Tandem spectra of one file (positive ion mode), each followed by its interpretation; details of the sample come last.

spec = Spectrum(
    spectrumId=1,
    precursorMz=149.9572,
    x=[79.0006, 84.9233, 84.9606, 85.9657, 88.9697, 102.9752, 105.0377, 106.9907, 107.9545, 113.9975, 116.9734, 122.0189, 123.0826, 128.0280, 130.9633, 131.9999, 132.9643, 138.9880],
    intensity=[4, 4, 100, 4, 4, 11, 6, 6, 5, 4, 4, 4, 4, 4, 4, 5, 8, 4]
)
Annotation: Likely inorganic or metal-containing ion. (p = 0.80). It comes off at 0.3 min.

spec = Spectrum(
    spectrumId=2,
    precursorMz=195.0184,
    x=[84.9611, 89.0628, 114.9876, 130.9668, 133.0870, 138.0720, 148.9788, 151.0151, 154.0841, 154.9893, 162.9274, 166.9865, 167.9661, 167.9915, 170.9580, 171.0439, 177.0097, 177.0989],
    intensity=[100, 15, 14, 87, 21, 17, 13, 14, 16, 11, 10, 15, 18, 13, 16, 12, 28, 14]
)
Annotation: Precursor loses H2O to 177.0097, C2H6O to 148.9788. It comes off at 0.6 min.

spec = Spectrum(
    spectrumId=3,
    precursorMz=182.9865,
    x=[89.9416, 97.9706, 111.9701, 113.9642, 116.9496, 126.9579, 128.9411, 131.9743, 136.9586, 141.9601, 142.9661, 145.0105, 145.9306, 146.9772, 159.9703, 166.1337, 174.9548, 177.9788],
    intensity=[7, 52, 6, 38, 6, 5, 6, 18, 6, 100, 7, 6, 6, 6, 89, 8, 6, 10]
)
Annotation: Likely inorganic or metal-containing ion. (p = 0.80). It comes off at 0.7 min.

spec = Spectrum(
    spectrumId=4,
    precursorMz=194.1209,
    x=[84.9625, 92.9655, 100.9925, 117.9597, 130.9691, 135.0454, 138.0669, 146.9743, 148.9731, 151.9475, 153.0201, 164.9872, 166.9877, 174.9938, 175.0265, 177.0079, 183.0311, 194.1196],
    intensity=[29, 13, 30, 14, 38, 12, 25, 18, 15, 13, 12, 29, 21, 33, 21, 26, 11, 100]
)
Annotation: Unknown. It comes off at 1.7 min.

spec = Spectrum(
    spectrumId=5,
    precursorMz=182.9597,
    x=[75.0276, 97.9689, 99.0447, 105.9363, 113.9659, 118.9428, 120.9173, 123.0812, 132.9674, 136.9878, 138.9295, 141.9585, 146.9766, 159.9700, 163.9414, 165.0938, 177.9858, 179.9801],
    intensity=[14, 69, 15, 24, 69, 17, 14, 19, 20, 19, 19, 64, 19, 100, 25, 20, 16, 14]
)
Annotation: Likely inorganic or metal-containing ion. (p = 0.65). It comes off at 2.3 min.

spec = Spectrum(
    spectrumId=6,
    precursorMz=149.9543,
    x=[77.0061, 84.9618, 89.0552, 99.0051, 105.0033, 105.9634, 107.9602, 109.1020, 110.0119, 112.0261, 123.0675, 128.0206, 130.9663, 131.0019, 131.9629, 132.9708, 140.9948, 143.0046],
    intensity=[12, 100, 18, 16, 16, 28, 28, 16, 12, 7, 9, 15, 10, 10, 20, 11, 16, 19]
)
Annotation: Likely inorganic or metal-containing ion. A better scan would help confirm this. (p = 0.62). It comes off at 2.8 min.

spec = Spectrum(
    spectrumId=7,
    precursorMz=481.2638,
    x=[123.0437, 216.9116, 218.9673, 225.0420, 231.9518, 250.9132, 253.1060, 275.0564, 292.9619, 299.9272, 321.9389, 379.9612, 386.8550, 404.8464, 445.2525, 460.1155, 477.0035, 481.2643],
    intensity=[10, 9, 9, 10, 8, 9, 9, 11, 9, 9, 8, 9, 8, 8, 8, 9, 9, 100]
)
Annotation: Ion formula probably C20H42NaO11+. This ion alone may not settle the call. It comes off at 4.0 min.

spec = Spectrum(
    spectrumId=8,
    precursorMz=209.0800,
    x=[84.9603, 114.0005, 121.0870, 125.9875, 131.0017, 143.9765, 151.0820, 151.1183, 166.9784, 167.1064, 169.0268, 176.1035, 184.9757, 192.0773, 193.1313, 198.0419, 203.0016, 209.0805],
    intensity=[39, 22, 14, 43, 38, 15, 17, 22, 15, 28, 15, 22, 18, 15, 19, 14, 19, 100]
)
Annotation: No annotation. It comes off at 4.3 min.

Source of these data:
MS platform: maXis 4G
Run type: blank
Dataset: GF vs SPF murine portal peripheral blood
